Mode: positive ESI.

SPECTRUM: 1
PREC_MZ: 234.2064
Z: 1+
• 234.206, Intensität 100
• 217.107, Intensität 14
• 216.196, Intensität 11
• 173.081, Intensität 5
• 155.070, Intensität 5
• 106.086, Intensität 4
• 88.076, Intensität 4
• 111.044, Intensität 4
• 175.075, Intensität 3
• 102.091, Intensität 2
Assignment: Mass differences fit H2O to 216.196. By mass alone: 106.086 C4H12NO2+, 102.091 C5H12NO+, 88.076 C4H10NO+. Retention 2.5 min.

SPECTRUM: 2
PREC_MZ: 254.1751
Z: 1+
• 254.175, Intensität 100 [C14H24NO3+ precursor]
• 87.044, Intensität 61 [C4H7O2+]
• 131.034, Intensität 11
• 131.070, Intensität 10 [C6H11O3+]
• 149.023, Intensität 10
• 219.123, Intensität 7
• 89.060, Intensität 6
• 236.092, Intensität 4
• 117.054, Intensität 3 [C5H9O3+]
• 133.086, Intensität 2
Assignment: Ion formula probably C14H24NO3+. Retention 2.3 min.

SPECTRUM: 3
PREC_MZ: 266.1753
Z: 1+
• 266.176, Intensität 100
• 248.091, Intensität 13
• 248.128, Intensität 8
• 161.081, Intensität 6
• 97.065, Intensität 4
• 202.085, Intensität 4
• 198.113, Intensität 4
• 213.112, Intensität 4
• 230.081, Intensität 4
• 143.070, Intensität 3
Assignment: Ion formula probably C15H24NO3+. Retention 2.4 min.

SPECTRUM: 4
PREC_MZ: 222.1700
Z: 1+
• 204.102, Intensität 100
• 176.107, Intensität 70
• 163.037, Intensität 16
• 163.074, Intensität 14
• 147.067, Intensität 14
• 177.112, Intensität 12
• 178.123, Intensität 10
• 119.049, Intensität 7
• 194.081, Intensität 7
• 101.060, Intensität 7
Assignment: Not annotated. Retention 2.6 min.

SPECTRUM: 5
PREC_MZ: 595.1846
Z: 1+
• 595.183, Intensität 100 [C22H36NaO17+ precursor]
• 461.165, Intensität 19
• 299.110, Intensität 18 [C12H20NaO7+]
• 201.074, Intensität 11 [C7H14NaO5+]
• 389.142, Intensität 7 [C15H26NaO10+]
• 479.174, Intensität 5 [C18H32NaO13+]
• 158.199, Intensität 4
• 201.164, Intensität 4 [C15H21+]
• 565.949, Intensität 4
• 357.759, Intensität 4
Assignment: Likely formula C22H36O17 ([M+Na]+, ion C22H36NaO17+). A better scan would help confirm this. Retention 2.5 min.

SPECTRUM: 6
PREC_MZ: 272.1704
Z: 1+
• 87.044, Intensität 100 [C4H7O2+]
• 219.123, Intensität 20 [C10H19O5+ (loss of 2 H2O + NH3)]
• 131.070, Intensität 17 [C6H11O3+]
• 237.133, Intensität 5 [C10H21O6+ (loss of H2O + NH3)]
• 227.176, Intensität 2
Assignment: Likely formula C10H22O7 ([M+NH4]+, ion C10H26NO7+). Retention 2.3 min.

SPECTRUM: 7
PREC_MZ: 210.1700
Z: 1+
• 107.070, Intensität 100 [C4H11O3+]
• 89.060, Intensität 48 [C4H9O2+]
• 87.044, Intensität 27 [C4H7O2+]
• 175.097, Intensität 8
• 103.075, Intensität 3
• 149.060, Intensität 2
• 192.100, Intensität 2
• 192.065, Intensität 2
• 133.076, Intensität 2
• 165.113, Intensität 2
Assignment: Ion formula probably C9H24NO4+. Retention 2.2 min.

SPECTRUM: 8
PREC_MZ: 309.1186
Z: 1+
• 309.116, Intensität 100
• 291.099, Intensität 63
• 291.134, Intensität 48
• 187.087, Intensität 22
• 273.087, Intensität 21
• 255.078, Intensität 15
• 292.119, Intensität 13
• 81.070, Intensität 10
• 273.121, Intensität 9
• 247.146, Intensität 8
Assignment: By mass alone: 81.070 C6H9+. Retention 2.6 min.

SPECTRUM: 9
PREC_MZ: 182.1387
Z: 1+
• 103.075, Intensität 100 [C5H11O2+ (loss of C2H9NO2)]
• 165.112, Intensität 31 [C7H17O4+ (loss of NH3)]
• 89.060, Intensität 24 [C4H9O2+ (loss of C3H11NO2)]
• 133.086, Intensität 12 [C6H13O3+ (loss of CH7NO)]
• 150.092, Intensität 2
• 121.086, Intensität 2
• 77.060, Intensität 2
Assignment: Likely Triethylene glycol monomethyl ether, COCCOCCOCCO (C7H16O4, [M+NH4]+). Retention 2.2 min.
Ranked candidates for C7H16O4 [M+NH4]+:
- 0.80 Triethylene glycol monomethyl ether, COCCOCCOCCO
- 0.20 something else

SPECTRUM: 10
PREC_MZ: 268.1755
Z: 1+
• 117.055, Intensität 100 [C5H9O3+]
• 99.044, Intensität 66 [C5H7O2+]
• 250.128, Intensität 65
• 250.107, Intensität 47
• 87.044, Intensität 46 [C4H7O2+]
• 125.060, Intensität 41 [C7H9O2+]
• 83.049, Intensität 39 [C5H7O+]
• 180.102, Intensität 39 [C10H14NO2+ (loss of CH12O4)]
• 250.146, Intensität 34
• 133.086, Intensität 33 [C6H13O3+]
Assignment: Ion formula probably C11H26NO6+. A better scan would help confirm this. Retention 2.2 min.

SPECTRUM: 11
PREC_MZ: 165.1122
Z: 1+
• 103.075, Intensität 100 [C5H11O2+ (loss of C2H6O2)]
• 89.060, Intensität 44 [C4H9O2+ (loss of C3H8O2)]
• 133.086, Intensität 6 [C6H13O3+ (loss of CH4O)]
• 123.080, Intensität 5
• 119.086, Intensität 5
• 165.113, Intensität 5 [C7H17O4+ precursor]
• 147.055, Intensität 4
• 143.034, Intensität 3
• 147.092, Intensität 3
• 91.054, Intensität 3
Assignment: Likely Triethylene glycol monomethyl ether, COCCOCCOCCO (C7H16O4, [M+H]+). Retention 2.3 min.
Ranked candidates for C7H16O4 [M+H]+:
- 0.73 Triethylene glycol monomethyl ether, COCCOCCOCCO
- 0.27 something else

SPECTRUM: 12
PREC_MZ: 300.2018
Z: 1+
• 87.044, Intensität 100 [C4H7O2+]
• 219.123, Intensität 49 [C10H19O5+ (loss of C2H11NO2)]
• 131.070, Intensität 24 [C6H11O3+]
• 237.135, Intensität 18
• 255.132, Intensität 11
• 282.097, Intensität 10
• 283.129, Intensität 8
• 236.092, Intensität 7
• 254.175, Intensität 6
• 264.087, Intensität 6
Assignment: [M+NH4]+ of C12H26O7; a weak lead is Hexaethylene glycol, OCCOCCOCCOCCOCCOCCO or something close to it. Retention 2.3 min.
Ranked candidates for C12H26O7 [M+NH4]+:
- 0.40 Hexaethylene glycol, OCCOCCOCCOCCOCCOCCO
- 0.60 something else

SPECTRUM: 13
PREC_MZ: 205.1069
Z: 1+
• 99.044, Intensität 100 [C5H7O2+]
• 128.951, Intensität 5
• 120.081, Intensität 4
• 187.086, Intensität 4
• 163.941, Intensität 4
• 87.044, Intensität 3
• 85.065, Intensität 3
• 111.044, Intensität 2
• 176.973, Intensität 2
• 117.055, Intensität 2
Assignment: Likely formula C9H16O5 ([M+H]+, ion C9H17O5+). Retention 2.5 min.

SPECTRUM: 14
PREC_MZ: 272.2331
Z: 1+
• 227.176, Intensität 100 [C12H23N2O2+ (loss of C2H7N)]
• 87.044, Intensität 70 [C4H7O2+]
• 209.165, Intensität 15 [C12H21N2O+ (loss of C2H9NO)]
• 219.123, Intensität 14
• 131.070, Intensität 12
• 96.081, Intensität 5 [C6H10N+]
• 237.134, Intensität 4
• 114.092, Intensität 3
• 254.139, Intensität 2
• 254.102, Intensität 2
Assignment: Ion formula probably C14H30N3O2+. A better scan would help confirm this. Retention 2.5 min.

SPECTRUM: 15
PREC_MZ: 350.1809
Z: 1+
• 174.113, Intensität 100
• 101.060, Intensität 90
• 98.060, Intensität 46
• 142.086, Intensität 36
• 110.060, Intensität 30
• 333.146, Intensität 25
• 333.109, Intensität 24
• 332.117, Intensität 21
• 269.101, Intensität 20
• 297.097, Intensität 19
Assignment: Tentative formulas, best first: C15H28NO8+, score 0.61. Assuming C15H28NO8+: peaks explained: 269.101 C13H17O6+, 174.113 C8H16NO3+, 101.060 C5H9O2+. Retention 2.6 min.

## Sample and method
Source given for the study: environmental samples
Mass spectrometer: Q Exactive
Setting: coral reef
Material: reef water dissolved organic matter
Dataset: Moorea2021 Diel PearlJam Recharge
Tags: Coral reefs, DOM
Repository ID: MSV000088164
